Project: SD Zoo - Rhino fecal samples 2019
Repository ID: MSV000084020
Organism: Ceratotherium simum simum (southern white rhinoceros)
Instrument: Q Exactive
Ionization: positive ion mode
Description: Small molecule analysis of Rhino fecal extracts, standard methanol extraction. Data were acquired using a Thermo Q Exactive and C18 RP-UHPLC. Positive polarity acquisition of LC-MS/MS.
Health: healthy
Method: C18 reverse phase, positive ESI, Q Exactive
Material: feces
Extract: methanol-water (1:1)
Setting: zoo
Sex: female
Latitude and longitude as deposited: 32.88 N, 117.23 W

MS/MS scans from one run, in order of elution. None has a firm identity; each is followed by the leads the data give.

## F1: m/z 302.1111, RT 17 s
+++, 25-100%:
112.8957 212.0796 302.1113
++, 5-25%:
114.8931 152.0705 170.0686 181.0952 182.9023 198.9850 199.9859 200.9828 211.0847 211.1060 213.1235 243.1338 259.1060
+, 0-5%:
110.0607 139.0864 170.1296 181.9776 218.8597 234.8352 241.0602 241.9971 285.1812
Ion C10H21KN3O5+, likely [M+K]+ of C10H21N3O5; structure open. Another ion of the same compound would help confirm this.
Peak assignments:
m/z 139.0864 C7H11N2O+
m/z 152.0705 C8H10NO2+
m/z 170.0686 C5H13KN3O+
m/z 211.0847 C8H16KN2O2+
m/z 212.0796 C7H15KN3O2+
m/z 213.1235 C10H17N2O3+
m/z 259.1060 C9H20KN2O4+
m/z 302.1113 precursor

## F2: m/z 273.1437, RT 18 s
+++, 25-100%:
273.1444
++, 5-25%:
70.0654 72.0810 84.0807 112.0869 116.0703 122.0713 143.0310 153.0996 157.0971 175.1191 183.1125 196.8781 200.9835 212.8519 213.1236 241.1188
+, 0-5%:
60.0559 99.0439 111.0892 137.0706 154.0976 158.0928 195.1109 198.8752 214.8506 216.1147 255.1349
Ion C12H21N2O5+, likely [M+H]+ of C12H20N2O5; structure open. This scan alone may not settle the call.
Peak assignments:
m/z 70.0654 C4H8N+
m/z 72.0810 C4H10N+
m/z 84.0807 C5H10N+
m/z 99.0439 C5H7O2+
m/z 116.0703 C5H10NO2+
m/z 137.0706 C7H9N2O+
m/z 157.0971 C7H13N2O2+
m/z 183.1125 C9H15N2O2+
m/z 213.1236 C10H17N2O3+
m/z 241.1188 C11H17N2O4+
m/z 255.1349 C12H19N2O4+
m/z 273.1444 precursor

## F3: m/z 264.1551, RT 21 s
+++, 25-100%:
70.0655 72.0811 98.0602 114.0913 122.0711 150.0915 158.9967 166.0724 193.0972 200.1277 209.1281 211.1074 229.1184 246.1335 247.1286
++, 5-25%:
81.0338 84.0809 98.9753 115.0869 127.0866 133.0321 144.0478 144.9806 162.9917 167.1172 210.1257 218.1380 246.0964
Ion C10H22N3O5+, likely [M+H]+ of C10H21N3O5; structure open.
Peak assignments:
m/z 70.0655 C4H8N+
m/z 72.0811 C4H10N+
m/z 81.0338 C5H5O+
m/z 84.0809 C5H10N+
m/z 98.0602 C5H8NO+
m/z 114.0913 C6H12NO+
m/z 115.0869 C5H11N2O+
m/z 122.0711 C6H8N3+
m/z 127.0866 C6H11N2O+
m/z 150.0915 C9H12NO+
m/z 167.1172 C9H15N2O+
m/z 193.0972 C10H13N2O2+
m/z 211.1074 C10H15N2O3+
m/z 229.1184 C10H17N2O4+
m/z 247.1286 C10H19N2O5+

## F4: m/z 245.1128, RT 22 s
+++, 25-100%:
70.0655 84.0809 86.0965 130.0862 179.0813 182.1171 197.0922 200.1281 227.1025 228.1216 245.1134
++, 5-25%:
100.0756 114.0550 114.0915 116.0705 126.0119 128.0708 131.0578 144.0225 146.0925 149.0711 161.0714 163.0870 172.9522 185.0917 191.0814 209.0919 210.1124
Tentative composition C10H17N2O5+.
Peak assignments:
m/z 70.0655 C4H8N+
m/z 84.0809 C5H10N+
m/z 86.0965 C5H12N+
m/z 100.0756 C5H10NO+
m/z 114.0550 C5H8NO2+
m/z 114.0915 C6H12NO+
m/z 116.0705 C5H10NO2+
m/z 128.0708 C6H10NO2+
m/z 130.0862 C6H12NO2+
m/z 149.0711 C8H9N2O+
m/z 161.0714 C9H9N2O+
m/z 163.0870 C9H11N2O+
m/z 179.0813 C9H11N2O2+
m/z 185.0917 C8H13N2O3+
m/z 191.0814 C10H11N2O2+
m/z 197.0922 C9H13N2O3+
m/z 209.0919 C10H13N2O3+
m/z 227.1025 C10H15N2O4+
m/z 245.1134 precursor

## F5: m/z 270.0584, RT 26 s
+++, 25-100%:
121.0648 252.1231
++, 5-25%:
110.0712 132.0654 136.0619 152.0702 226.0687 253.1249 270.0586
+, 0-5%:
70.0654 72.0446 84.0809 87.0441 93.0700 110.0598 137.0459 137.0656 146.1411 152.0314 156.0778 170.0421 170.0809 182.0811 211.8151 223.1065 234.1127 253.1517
Neutral losses: CO2 to 226.0687. By mass alone: 136.0619 C5H6N5+, 132.0654 C5H10NO3+. Formula: undetermined. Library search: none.

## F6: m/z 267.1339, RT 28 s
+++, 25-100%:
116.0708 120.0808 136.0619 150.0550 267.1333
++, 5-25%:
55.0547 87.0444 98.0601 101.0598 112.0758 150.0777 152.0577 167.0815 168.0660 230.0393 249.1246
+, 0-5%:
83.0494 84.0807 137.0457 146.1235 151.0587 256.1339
Tentative composition C13H19N2O4+. Another ion of the same compound would help confirm this.
Peak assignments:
m/z 55.0547 C4H7+
m/z 83.0494 C5H7O+
m/z 84.0807 C5H10N+
m/z 87.0444 C4H7O2+
m/z 98.0601 C5H8NO+
m/z 101.0598 C5H9O2+
m/z 112.0758 C6H10NO+
m/z 116.0708 C5H10NO2+
m/z 120.0808 C8H10N+
m/z 150.0550 C8H8NO2+
m/z 167.0815 C8H11N2O2+
m/z 168.0660 C8H10NO3+
m/z 267.1333 precursor

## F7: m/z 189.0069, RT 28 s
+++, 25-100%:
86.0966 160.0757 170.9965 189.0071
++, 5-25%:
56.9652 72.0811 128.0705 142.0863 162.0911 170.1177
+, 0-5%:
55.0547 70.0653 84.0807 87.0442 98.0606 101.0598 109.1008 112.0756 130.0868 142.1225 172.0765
Neutral losses: H2O to 170.9965, C5H8O4 to 56.9652. Formula: undetermined. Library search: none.

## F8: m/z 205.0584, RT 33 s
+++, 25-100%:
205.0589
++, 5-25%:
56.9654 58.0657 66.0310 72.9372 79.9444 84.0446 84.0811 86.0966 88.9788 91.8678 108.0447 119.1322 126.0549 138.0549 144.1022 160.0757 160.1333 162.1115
The ion is C8H10N2NaO3+. Another ion of the same compound would help confirm this.

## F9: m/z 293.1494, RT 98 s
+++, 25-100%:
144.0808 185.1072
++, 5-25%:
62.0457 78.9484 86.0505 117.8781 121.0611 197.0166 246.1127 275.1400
Ion C15H21N2O4+, likely [M+H]+ of C15H20N2O4; structure open.
Candidates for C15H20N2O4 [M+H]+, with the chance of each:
2-[2-(1H-indol-3-yl)ethylamino]oxane-3,4,5-triol, OC1COC(NCCc2c[nH]c3ccccc23)C(O)C1O (0.08)
OCC(O)C(O)C(O)C1NCCc2c1[nH]c1ccccc21 (in silico) (0.08)
not listed (0.84)
Peak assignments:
m/z 121.0611 C3H9N2O3+
m/z 144.0808 C10H10N+
m/z 185.1072 C12H13N2+
m/z 246.1127 C14H16NO3+

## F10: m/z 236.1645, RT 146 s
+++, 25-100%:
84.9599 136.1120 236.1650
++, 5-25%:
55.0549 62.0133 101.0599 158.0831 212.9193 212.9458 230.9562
The ion is C14H22NO2+. This scan alone may not settle the call.
Peak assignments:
m/z 55.0549 C4H7+
m/z 101.0599 C5H9O2+
m/z 136.1120 C9H14N+
m/z 236.1650 precursor

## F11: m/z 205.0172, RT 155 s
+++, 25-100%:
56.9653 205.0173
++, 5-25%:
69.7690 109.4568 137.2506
Likely calcium adduct ion: CaC9H9O3+. This scan alone may not settle the call.

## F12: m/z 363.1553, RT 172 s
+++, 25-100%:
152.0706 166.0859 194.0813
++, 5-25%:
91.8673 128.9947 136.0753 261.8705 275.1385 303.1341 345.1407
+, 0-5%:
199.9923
Tentative composition C18H23N2O6+.
Peak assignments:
m/z 136.0753 C8H10NO+
m/z 152.0706 C8H10NO2+
m/z 166.0859 C9H12NO2+
m/z 194.0813 C10H12NO3+
m/z 275.1385 C15H19N2O3+
m/z 303.1341 C16H19N2O4+

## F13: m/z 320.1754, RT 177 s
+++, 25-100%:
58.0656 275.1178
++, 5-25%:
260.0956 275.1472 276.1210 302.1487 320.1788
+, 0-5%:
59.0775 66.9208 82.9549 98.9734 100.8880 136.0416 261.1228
Ion C20H22N3O+, likely [M+H]+ of C20H21N3O; structure open.
Peak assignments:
m/z 58.0656 C3H8N+
m/z 275.1178 C18H15N2O+
m/z 320.1788 precursor

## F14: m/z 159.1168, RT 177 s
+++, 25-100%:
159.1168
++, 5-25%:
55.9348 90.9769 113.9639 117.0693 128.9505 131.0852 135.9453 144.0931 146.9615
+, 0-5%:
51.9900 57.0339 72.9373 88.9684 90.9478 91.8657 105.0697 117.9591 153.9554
The ion is C12H15+. This scan alone may not settle the call.

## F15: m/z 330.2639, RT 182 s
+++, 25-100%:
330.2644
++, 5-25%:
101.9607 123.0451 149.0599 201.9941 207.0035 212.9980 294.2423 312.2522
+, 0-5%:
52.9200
The ion is C18H36NO4+.

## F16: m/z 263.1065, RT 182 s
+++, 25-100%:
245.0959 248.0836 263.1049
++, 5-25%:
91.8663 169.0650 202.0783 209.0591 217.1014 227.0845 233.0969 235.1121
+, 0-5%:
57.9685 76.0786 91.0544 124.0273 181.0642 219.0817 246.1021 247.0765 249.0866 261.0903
Neutral losses: H2O to 245.0959, CO to 235.1121, CH2O to 233.0969, CH2O2 to 217.1014. Candidate ion formulas, none certain: C18H15O2+ 0.96. Under C18H15O2+: fragment formulas: 245.0959 C18H13O+, 235.1121 C17H15O+, 233.0969 C17H13O+, 217.1014 C17H13+, 209.0591 C14H9O2+, 181.0642 C13H9O+, 169.0650 C12H9O+, 91.0544 C7H7+. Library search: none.

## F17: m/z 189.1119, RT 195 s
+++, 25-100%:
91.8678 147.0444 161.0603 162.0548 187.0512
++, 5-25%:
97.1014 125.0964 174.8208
The ion is C9H17O4+. This scan alone may not settle the call.

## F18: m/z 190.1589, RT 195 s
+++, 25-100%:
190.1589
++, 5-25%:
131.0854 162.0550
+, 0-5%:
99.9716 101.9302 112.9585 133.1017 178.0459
Tentative composition C13H20N+. This scan alone may not settle the call.

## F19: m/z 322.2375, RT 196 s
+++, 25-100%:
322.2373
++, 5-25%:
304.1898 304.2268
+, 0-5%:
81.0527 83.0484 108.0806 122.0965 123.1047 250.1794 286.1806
Tentative composition C19H32NO3+.
Candidates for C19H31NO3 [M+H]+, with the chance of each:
CCCCCCCCC1CCC(O)c2[nH]c(C)c(OC)c(=O)c21 (0.09)
CCCCCCCCC1CCCc2[nH]c(CO)c(OC)c(=O)c21 (0.05)
not listed (0.86)
Peak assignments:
m/z 83.0484 C5H7O+
m/z 108.0806 C7H10N+
m/z 122.0965 C8H12N+
m/z 250.1794 C15H24NO2+
m/z 304.2268 C19H30NO2+
m/z 322.2373 precursor
